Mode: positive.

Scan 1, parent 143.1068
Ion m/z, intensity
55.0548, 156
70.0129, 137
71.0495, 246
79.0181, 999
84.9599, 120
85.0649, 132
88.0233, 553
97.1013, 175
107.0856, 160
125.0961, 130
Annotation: C8H15O2+; most likely C8H14O2 as [M+H]+. No structure assigned. Some main peaks are unassigned, so the spectrum may be mixed. RT = 3.0 min

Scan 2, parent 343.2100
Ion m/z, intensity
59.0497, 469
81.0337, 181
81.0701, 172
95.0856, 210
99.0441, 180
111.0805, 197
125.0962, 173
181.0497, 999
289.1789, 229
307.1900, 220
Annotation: C18H31O6+; most likely C18H30O6 as [M+H]+. No structure assigned. RT = 3.0 min.
Peak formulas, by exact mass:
  307.1900 C18H27O4+ (2 H2O lost)
  289.1789 C18H25O3+ (3 H2O lost)
  181.0497 C9H9O4+
  111.0805 C7H11O+
  99.0441 C5H7O2+
  95.0856 C7H11+
  81.0701 C6H9+
  81.0337 C5H5O+
  59.0497 C3H7O+

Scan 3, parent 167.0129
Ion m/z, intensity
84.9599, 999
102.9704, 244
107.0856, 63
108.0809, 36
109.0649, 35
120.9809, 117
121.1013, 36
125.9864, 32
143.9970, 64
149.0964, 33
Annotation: Likely inorganic or metal-containing ion. RT = 3.1 min

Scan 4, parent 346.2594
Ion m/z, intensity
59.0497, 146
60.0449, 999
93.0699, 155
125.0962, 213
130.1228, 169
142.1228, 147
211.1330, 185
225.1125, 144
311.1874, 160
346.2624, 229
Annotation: Tentative composition C18H36NO5+. This scan alone may not settle the call. RT = 3.1 min.
Peak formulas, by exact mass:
  346.2624 C18H36NO5+ (precursor)
  93.0699 C7H9+
  59.0497 C3H7O+

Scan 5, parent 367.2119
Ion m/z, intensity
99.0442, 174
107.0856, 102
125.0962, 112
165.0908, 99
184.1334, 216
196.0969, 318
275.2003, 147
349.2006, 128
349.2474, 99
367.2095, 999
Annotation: Tentative composition C20H31O6+. This scan alone may not settle the call. RT = 3.1 min.
Peak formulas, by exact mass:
  367.2095 C20H31O6+ (precursor)
  349.2006 C20H29O5+ (H2O lost)
  275.2003 C18H27O2+ (C2H4O4 lost)
  165.0908 C10H13O2+
  107.0856 C8H11+
  99.0442 C5H7O2+

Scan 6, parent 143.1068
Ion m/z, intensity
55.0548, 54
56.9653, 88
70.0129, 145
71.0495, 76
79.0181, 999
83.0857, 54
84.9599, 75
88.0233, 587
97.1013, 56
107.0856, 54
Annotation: C8H15O2+; most likely C8H14O2 as [M+H]+. No structure assigned. Some main peaks are unassigned, so the spectrum may be mixed. RT = 3.2 min

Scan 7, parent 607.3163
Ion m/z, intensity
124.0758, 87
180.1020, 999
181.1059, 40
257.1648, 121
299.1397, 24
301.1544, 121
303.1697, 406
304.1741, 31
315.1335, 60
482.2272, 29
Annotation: Tentative composition C33H43N4O7+. RT = 3.3 min.
Peak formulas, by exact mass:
  315.1335 C17H19N2O4+
  303.1697 C17H23N2O3+
  301.1544 C17H21N2O3+
  257.1648 C16H21N2O+
  180.1020 C10H14NO2+
  124.0758 C7H10NO+

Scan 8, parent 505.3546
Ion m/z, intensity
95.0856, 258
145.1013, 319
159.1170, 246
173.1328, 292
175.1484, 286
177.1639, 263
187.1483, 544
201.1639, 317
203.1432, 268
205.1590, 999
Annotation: Tentatively Arjungenin, CC1(C)CCC2(C(=O)O)CCC3(C)C(=CCC4C5(C)CC(O)C(O)C(C)(CO)C5CCC43C)C2C1O or a related isomer (C30H48O6, [M+H]+). RT = 3.5 min.
Peak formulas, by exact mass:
  205.1590 C14H21O+
  203.1432 C14H19O+
  201.1639 C15H21+
  187.1483 C14H19+
  177.1639 C13H21+
  175.1484 C13H19+
  173.1328 C13H17+
  159.1170 C12H15+
  145.1013 C11H13+
  95.0856 C7H11+
Structure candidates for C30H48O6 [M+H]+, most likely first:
  Myrianthic acid, CC1CCC2(C(=O)O)CCC3(C)C(=CCC4C5(C)CC(O)C(O)C(C)(CO)C5CCC43C)C2C1(C)O 0.15
  Arjungenin, CC1(C)CCC2(C(=O)O)CCC3(C)C(=CCC4C5(C)CC(O)C(O)C(C)(CO)C5CCC43C)C2C1O 0.10
  1,2,3,19-Tetrahydroxyurs-12-en-28-oic acid, CC1CCC2(C(=O)O)CCC3(C)C(=CCC4C5(C)C(O)C(O)C(O)C(C)(C)C5CCC43C)C2C1(C)O 0.04
  none of these 0.71

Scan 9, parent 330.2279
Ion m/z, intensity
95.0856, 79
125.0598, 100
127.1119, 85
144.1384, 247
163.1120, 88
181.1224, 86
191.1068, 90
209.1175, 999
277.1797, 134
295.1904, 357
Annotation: Composition C17H32NO5+; not identified further. Some main peaks are unassigned, so the spectrum may be mixed. RT = 3.5 min

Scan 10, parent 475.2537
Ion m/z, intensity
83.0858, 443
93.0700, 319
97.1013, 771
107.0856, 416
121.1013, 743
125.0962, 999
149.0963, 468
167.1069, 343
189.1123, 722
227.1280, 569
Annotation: Ranked ion formulas (unconfirmed): C23H39O10+ 0.83. Assuming C23H39O10+: fragment formulas: 227.1280 C12H19O4+, 189.1123 C9H17O4+, 167.1069 C10H15O2+, 149.0963 C10H13O+, 107.0856 C8H11+, 97.1013 C7H13+, 93.0700 C7H9+, 83.0858 C6H11+. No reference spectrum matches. RT = 3.6 min

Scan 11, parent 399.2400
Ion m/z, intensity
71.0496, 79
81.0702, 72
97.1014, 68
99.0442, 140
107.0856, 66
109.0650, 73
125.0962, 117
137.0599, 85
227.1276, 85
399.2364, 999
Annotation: Small ions: 107.0856 C8H11+, 97.1014 C7H13+, 81.0702 C6H9+, 71.0496 C4H7O+. No formula scored well. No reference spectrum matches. RT = 3.6 min

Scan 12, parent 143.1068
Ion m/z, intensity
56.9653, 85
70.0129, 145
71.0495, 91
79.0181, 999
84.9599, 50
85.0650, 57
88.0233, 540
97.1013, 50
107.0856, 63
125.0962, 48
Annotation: C8H15O2+; most likely C8H14O2 as [M+H]+. No structure assigned. Some main peaks are unassigned, so the spectrum may be mixed. RT = 3.6 min

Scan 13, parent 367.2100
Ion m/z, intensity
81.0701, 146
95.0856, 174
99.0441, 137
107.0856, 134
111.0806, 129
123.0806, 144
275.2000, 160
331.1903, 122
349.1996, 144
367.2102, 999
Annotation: Tentative composition C20H31O6+. RT = 3.7 min.
Peak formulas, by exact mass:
  367.2102 C20H31O6+ (precursor)
  349.1996 C20H29O5+ (H2O lost)
  331.1903 C20H27O4+ (2 H2O lost)
  275.2000 C18H27O2+ (C2H4O4 lost)
  111.0806 C7H11O+
  107.0856 C8H11+
  99.0441 C5H7O2+
  95.0856 C7H11+
  81.0701 C6H9+

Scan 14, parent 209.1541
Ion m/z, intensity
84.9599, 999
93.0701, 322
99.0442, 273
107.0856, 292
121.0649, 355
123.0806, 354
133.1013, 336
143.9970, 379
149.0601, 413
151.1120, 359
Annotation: C13H21O2+; most likely C13H20O2 as [M+H]+. No structure assigned. RT = 3.7 min.
Peak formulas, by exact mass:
  151.1120 C10H15O+ (C3H6O lost)
  121.0649 C8H9O+ (C5H12O lost)
  107.0856 C8H11+
  99.0442 C5H7O2+
  93.0701 C7H9+

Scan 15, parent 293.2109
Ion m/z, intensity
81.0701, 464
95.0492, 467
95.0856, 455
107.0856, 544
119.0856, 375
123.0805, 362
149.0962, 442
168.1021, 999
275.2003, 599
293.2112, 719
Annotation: Composition C18H29O3+; not identified further. RT = 3.7 min.
Peak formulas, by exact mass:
  293.2112 C18H29O3+ (precursor)
  275.2003 C18H27O2+ (H2O lost)
  149.0962 C10H13O+
  119.0856 C9H11+
  107.0856 C8H11+
  95.0856 C7H11+
  95.0492 C6H7O+
  81.0701 C6H9+

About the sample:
Organism or sample type: Homo sapiens
MS platform: Q Exactive
Preparation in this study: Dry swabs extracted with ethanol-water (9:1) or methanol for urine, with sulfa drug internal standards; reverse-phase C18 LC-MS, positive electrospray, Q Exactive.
This injection: clinical group: healthy; material: feces; extract: ethanol-water (9:1); method: C18 positive ESI, Q Exactive
Project: Amerindians UrbanizationGradient
